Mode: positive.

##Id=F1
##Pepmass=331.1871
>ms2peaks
> 149.058  100 [C9H9O2+]
> 215.104  76 [C14H15O2+]
> 285.183  64 [C19H25O2+ loss of CH2O2]
> 267.175  41 [C19H23O+ loss of CH2O2 + H2O]
> 243.135  29
> 105.033  26 [C7H5O+]
> 225.124  22
> 229.121  20 [C15H17O2+]
> 191.105  19 [C12H15O2+]
> 197.092  18
> 173.057  18
> 205.120  16
> 286.187  15
> 187.073  14
//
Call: Tentatively Carnosol, CC(C)c1cc2c(c(O)c1O)C13CCCC(C)(C)C1CC2OC3=O (C20H26O4, [M+H]+). A better scan would help confirm this. (p = 0.52). Retention time: 6.1 min.
Ranked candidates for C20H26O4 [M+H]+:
- Carnosol, CC(C)c1cc2c(c(O)c1O)C13CCCC(C)(C)C1CC2OC3=O: 0.52
- CC(C)c1cc(O)c2c(c1O)C1CC3C(C)(C)CCCC23C(=O)O1: 0.11
- CC(C)C1=CC(=O)C2=C(CCC3C(C)(C(=O)O)CCCC23C)C1=O: 0.05
- CC(C)c1c(O)cc2c(c1O)C1CC3C(C)(C)CCCC23C(=O)O1: 0.04
- other: 0.28

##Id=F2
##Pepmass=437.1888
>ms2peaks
> 437.193  100 [C24H30NaO6+ precursor]
> 195.087  26 [C7H15O6+]
> 123.078  11 [C6H12NaO+]
> 123.040  8
> 95.089  8
> 121.102  8 [C9H13+]
> 267.120  7
> 155.104  6 [C7H16NaO2+]
> 97.068  6
> 181.039  5
//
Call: Ion formula probably C24H30NaO6+. This ion alone may not settle the call. (p = 0.74). Retention time: 5.8 min.

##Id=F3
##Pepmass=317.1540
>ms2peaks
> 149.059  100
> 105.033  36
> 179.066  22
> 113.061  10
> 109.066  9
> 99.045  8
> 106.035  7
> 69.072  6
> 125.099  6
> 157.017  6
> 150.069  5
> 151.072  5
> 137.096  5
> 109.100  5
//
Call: Small ions: 113.061 C6H9O2+, 99.045 C5H7O2+. Retention time: 5.5 min.

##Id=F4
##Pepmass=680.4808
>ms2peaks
> 551.328  100 [C34H48O4P+]
> 607.391  80 [C38H56O4P+ loss of C4H11N]
> 495.268  70 [C30H40O4P+]
> 663.454  42 [C42H64O4P+ loss of NH3]
> 608.395  37
> 552.331  33
> 664.458  26
> 496.268  21
> 123.041  14
> 137.056  13
> 211.093  13
> 439.202  11 [C26H32O4P+]
> 237.106  10
> 553.335  9
//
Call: Likely Tris(2,4-di-tert-butylphenyl)phosphate, CC(C)(C)c1ccc(OP(=O)(Oc2ccc(C(C)(C)C)cc2C(C)(C)C)Oc2ccc(C(C)(C)C)cc2C(C)(C)C)c(C(C)(C)C)c1 (C42H63O4P, [M+NH4]+). (p = 0.72). Retention time: 11.2 min.
Ranked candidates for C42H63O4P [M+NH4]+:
- Tris(2,4-di-tert-butylphenyl)phosphate, CC(C)(C)c1ccc(OP(=O)(Oc2ccc(C(C)(C)C)cc2C(C)(C)C)Oc2ccc(C(C)(C)C)cc2C(C)(C)C)c(C(C)(C)C)c1: 0.72
- other: 0.28

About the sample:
Organism or sample type: Homo sapiens
MS platform: maXis
Study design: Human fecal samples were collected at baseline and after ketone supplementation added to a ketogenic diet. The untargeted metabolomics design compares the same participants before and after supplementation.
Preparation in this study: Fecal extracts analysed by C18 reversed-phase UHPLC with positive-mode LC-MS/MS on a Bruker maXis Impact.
This injection: method: C18 RP-UHPLC, positive mode, Bruker maXis Impact; material: feces; treatment: baseline before ketone supplementation; time: baseline
Dataset: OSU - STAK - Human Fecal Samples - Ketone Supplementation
